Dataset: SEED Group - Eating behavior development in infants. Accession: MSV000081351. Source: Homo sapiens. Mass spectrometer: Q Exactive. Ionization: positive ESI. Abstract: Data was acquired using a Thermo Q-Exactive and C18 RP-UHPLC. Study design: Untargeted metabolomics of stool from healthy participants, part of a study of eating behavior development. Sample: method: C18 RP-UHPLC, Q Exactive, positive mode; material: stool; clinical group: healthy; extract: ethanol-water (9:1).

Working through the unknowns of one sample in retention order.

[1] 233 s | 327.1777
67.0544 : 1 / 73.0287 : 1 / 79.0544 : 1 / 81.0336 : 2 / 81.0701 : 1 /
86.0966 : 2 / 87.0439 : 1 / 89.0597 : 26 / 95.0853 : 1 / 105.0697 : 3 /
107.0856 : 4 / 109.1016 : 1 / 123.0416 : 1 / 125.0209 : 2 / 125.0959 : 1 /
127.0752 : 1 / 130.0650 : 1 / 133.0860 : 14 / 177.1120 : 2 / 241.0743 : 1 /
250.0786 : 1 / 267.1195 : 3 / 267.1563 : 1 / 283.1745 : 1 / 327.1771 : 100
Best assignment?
Likely formula C15H28O6 ([M+Na]+, ion C15H28NaO6+). A better scan would help confirm this.

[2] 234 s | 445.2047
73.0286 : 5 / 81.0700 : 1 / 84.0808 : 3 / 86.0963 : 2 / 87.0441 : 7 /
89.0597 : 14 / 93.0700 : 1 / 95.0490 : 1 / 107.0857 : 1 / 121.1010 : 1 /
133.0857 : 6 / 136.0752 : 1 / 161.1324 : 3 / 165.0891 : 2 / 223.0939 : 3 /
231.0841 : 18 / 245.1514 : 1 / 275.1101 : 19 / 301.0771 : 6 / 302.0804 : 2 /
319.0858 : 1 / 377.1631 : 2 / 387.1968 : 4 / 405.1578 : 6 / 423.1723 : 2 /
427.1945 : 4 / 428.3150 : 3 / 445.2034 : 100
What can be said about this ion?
Losses from the precursor: H2O to 427.1945. By mass alone: 161.1324 C12H17+, 121.1010 C9H13+, 93.0700 C7H9+, 89.0597 C4H9O2+, 87.0441 C4H7O2+, 86.0963 C5H12N+, 84.0808 C5H10N+, 73.0286 C3H5O2+. Often a marker: 89.0597 (polyethylene glycol unit); isomers are possible.

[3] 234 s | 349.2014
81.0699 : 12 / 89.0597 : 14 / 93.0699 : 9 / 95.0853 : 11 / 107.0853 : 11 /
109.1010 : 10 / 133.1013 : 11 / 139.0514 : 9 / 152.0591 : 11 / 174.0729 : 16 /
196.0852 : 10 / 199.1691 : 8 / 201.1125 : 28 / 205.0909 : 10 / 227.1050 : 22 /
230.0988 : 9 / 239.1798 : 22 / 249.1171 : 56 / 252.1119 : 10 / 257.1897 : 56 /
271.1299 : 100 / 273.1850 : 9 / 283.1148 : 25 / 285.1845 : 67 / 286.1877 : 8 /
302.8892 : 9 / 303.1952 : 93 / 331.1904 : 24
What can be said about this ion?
Losses from the precursor: H2O to 331.1904, CH2O2 to 303.1952, CH2O2 + H2O to 285.1845. Peaks explained: 303.1952 C19H27O3+, 285.1845 C19H25O2+, 257.1897 C18H25O+, 201.1125 C10H17O4+. Likely formula C20H28O5 ([M+H]+, ion C20H29O5+).
Candidates for C20H28O5 [M+H]+, with the chance of each: 0.04 C=C1CC23CC1CCC2C1(CO)CCCC(C)(C(=O)O)C1C3C(=O)O | 0.04 Gibberellin A53, C=C1CC23CC1(O)CCC2C1(C)CCCC(C)(C(=O)O)C1C3C(=O)O | 0.03 Gibberellin A14, C=C1CC23CC1CCC2C1(C)CCC(O)C(C)(C(=O)O)C1C3C(=O)O | 0.89 none of these

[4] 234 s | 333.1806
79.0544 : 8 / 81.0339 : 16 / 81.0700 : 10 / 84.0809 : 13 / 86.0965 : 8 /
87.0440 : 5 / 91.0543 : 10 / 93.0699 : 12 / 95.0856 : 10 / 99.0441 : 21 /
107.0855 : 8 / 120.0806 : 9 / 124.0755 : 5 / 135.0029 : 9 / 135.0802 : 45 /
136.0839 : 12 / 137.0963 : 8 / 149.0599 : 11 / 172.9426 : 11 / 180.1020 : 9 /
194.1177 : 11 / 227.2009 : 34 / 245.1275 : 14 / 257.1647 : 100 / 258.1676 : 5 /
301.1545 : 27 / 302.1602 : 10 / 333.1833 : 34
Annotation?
Losses from the precursor: CH4O to 301.1545. Likely formula C18H24N2O4 ([M+H]+, ion C18H25N2O4+). A better scan would help confirm this.

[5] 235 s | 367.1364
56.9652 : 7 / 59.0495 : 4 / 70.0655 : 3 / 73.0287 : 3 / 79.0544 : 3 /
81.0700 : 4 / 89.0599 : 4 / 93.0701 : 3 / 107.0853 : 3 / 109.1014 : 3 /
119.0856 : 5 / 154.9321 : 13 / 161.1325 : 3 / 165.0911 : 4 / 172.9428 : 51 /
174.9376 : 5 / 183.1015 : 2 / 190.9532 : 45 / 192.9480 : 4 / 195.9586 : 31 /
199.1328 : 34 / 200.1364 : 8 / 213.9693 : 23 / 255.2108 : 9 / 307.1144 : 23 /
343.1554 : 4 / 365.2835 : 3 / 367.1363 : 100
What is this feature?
Losses from the precursor: C2H4O2 to 307.1144. Ion formula probably C16H24NaO8+. A better scan would help confirm this.

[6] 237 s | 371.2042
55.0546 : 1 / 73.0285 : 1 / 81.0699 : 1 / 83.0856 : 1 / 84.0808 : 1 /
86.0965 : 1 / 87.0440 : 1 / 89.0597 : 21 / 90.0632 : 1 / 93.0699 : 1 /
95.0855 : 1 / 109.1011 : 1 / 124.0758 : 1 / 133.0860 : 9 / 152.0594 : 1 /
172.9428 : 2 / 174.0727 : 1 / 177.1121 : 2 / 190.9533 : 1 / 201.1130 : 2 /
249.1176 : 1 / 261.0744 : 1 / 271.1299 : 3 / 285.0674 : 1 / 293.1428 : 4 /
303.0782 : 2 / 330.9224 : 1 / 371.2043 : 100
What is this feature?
Ion formula probably C22H28NO4+. The selected precursor is its M+1 isotope peak.

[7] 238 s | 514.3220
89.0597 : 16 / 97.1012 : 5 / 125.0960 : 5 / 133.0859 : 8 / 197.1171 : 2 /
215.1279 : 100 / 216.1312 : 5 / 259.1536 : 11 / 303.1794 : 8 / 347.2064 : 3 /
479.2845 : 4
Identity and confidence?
Likely formula C23H44O11 ([M+NH4]+, ion C23H48NO11+).
Candidates for C23H44O11 [M+NH4]+, with the chance of each: 0.15 O=C(O)CCCCCCCC(=O)OCCOCCOCCOCCOCCOCCOCCO (in silico) | 0.07 O=C(CCCCCCCC(=O)OCCOCCOCCOCCO)OCCOCCOCCO (in silico) | 0.78 none of these

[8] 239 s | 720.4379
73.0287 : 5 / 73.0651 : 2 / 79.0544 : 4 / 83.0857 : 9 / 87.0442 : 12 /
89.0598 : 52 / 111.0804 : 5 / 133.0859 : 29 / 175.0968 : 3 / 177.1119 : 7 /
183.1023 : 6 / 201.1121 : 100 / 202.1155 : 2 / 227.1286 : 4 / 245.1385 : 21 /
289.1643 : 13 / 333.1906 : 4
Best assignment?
Likely formula C32H62O16 ([M+NH4]+, ion C32H66NO16+).
Candidates for C32H62O16 [M+NH4]+, with the chance of each: 0.08 O=C(CCCCCCC(=O)OCCOCCOCCOCCOCCOCCO)OCCOCCOCCOCCOCCOCCO (in silico) | 0.08 O=C(O)CCCCCCC(=O)OCCOCCOCCOCCOCCOCCOCCOCCOCCOCCOCCOCCO (in silico) | 0.84 none of these

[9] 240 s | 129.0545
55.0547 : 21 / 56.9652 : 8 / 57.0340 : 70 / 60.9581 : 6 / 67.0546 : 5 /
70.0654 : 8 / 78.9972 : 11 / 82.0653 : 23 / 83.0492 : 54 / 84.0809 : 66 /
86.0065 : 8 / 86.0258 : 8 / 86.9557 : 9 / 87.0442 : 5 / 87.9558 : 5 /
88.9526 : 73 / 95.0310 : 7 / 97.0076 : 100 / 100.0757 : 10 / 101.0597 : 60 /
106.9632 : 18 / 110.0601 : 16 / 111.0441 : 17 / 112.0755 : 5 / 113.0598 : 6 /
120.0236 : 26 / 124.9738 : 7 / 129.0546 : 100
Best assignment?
Losses from the precursor: H2O to 111.0441, CO to 101.0597, CH2O2 to 83.0492, C2H2O3 to 55.0547. By mass alone: 113.0598 C6H9O2+, 111.0441 C6H7O2+, 101.0597 C5H9O2+, 87.0442 C4H7O2+, 83.0492 C5H7O+, 67.0546 C5H7+, 57.0340 C3H5O+, 55.0547 C4H7+.

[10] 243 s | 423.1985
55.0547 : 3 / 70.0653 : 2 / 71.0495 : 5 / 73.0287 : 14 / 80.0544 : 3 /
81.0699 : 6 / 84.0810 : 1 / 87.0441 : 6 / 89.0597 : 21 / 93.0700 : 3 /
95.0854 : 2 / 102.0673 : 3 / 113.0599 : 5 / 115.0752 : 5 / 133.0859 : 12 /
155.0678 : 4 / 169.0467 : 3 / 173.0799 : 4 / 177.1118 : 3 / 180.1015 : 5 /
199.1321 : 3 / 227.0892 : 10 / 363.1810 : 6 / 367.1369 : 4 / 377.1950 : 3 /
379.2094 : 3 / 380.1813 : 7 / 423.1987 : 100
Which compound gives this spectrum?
Losses from the precursor: CO2 to 379.2094, C4H8 to 367.1369. Fragment formulas: 363.1810 C20H27O6+, 227.0892 C9H16NaO5+, 89.0597 C4H9O2+, 87.0441 C4H7O2+, 81.0699 C6H9+, 73.0287 C3H5O2+. Likely formula C20H32O8 ([M+Na]+, ion C20H32NaO8+).

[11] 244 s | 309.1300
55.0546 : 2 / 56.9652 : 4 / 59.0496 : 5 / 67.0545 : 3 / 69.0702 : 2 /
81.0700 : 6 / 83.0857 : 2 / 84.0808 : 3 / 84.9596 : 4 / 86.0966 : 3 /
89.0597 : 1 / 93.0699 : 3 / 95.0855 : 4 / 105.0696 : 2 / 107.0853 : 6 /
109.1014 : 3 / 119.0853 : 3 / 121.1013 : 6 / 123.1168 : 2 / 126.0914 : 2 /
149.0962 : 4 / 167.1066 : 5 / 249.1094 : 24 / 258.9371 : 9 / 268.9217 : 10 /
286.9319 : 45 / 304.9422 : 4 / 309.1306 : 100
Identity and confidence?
Losses from the precursor: C2H4O2 to 249.1094. Likely formula C14H22O6 ([M+Na]+, ion C14H22NaO6+).

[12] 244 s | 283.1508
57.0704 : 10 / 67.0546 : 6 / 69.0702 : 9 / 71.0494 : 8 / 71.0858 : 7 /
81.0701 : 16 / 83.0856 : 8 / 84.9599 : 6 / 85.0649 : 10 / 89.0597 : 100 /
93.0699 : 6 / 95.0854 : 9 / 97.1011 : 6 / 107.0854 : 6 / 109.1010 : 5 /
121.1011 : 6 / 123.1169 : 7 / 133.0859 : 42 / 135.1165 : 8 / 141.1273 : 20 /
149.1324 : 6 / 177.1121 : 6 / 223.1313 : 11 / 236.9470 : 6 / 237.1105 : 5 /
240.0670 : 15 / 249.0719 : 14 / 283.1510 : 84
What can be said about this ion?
Ion formula probably C13H24NaO5+.

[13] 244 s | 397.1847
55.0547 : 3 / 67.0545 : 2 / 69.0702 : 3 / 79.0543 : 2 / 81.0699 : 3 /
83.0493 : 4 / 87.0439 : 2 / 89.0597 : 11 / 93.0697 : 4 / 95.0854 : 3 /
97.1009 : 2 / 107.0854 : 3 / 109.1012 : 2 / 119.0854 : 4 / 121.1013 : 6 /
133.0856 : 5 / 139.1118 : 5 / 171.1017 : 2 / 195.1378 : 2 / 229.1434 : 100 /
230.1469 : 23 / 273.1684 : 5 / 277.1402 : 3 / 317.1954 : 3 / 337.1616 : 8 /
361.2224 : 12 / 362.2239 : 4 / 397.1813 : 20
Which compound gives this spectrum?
Likely formula C18H30O8 ([M+Na]+, ion C18H30NaO8+). A better scan would help confirm this.

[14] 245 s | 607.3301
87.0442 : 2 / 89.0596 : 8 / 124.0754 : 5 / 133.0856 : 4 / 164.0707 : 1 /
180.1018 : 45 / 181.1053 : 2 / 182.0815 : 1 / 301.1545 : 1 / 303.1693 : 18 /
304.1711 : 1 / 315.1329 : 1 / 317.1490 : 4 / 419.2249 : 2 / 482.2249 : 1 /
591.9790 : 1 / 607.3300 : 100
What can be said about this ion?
Ion formula probably C29H51O13+. A better scan would help confirm this.

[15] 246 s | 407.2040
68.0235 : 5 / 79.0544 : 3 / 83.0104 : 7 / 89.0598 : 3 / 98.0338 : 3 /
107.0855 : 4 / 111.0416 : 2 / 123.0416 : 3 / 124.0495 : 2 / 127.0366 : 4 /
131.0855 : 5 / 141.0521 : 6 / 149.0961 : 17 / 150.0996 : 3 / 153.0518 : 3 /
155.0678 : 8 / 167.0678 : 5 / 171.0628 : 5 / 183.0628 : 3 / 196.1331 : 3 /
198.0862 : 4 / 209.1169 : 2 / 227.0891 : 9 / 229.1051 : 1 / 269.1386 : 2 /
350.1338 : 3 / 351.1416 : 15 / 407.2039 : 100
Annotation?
Losses from the precursor: C4H8 to 351.1416. Fragment formulas: 351.1416 C16H24NaO7+, 149.0961 C10H13O+. Likely formula C20H32O7 ([M+Na]+, ion C20H32NaO7+).
